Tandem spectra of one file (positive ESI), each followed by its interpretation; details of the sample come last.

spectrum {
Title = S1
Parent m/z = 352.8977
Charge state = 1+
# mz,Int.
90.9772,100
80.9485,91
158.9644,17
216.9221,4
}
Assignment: Reads as inorganic or metal-containing ion. (p = 0.80). tR 836 s.

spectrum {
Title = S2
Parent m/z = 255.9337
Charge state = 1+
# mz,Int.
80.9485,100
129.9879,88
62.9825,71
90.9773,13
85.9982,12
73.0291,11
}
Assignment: Reads as inorganic or metal-containing ion. (p = 0.80). tR 836 s.

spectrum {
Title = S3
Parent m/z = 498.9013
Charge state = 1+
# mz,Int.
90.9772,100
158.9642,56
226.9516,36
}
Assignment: Probably not a sample metabolite as such: salt cluster ion, C7H3O10F6Na6+. (p = 0.96). tR 837 s.

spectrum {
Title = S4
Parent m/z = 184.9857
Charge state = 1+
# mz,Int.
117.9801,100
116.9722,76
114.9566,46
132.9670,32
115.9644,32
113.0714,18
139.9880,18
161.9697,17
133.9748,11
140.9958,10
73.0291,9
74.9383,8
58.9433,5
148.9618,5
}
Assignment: Reads as inorganic or metal-containing ion. (p = 0.80). tR 837 s.

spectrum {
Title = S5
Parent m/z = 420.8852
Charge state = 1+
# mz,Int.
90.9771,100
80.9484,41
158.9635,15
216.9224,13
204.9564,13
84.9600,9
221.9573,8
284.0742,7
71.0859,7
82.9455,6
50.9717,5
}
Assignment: Reads as inorganic or metal-containing ion. (p = 0.80). tR 838 s.

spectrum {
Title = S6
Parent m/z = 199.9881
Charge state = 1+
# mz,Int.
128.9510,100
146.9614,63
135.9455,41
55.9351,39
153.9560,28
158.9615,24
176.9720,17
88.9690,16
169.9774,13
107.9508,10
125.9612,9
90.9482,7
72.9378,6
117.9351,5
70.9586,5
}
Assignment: Reads as inorganic or metal-containing ion. (p = 0.80). tR 838 s.

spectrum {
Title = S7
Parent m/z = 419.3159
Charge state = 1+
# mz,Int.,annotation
149.0235,100,C8H5O3+
71.0862,98,C5H11+
85.1017,57,C6H13+
57.0706,53,C4H9+
243.8515,11,
208.8828,8,
270.8396,8,
245.8501,8,
84.9602,7,
337.7519,6,
339.0752,6,
58.9376,5,
}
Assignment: C26H43O4+; most likely C26H42O4 as [M+H]+. No structure assigned. (p = 0.96). tR 838 s.
Possible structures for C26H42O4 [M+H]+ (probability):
- 0.30 Diisononyl phthalate, CC(C)CCCCCCOC(=O)c1ccccc1C(=O)OCCCCCCC(C)C
- 0.05 Bis(3,5,5-trimethylhexyl) phthalate, CC(CCOC(=O)c1ccccc1C(=O)OCCC(C)CC(C)(C)C)CC(C)(C)C
- 0.03 bis(2,4-dimethylheptyl) benzene-1,2-dicarboxylate, CCCC(C)CC(C)COC(=O)c1ccccc1C(=O)OCC(C)CC(C)CCC
- 0.62 not listed

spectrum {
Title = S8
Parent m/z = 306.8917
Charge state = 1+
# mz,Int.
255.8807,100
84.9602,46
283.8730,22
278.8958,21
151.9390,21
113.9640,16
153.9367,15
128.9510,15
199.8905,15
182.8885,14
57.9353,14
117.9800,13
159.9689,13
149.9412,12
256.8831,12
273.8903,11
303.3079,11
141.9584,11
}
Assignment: Reads as inorganic or metal-containing ion. (p = 0.80). tR 839 s.

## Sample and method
Mass spectrometer: Q Exactive HF
Sample metadata: method: LC-MS/MS positive mode, Q Exactive HF; run type: blank
Study: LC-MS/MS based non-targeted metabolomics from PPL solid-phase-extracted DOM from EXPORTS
Keywords: DOM, LC-MS/MS
MassIVE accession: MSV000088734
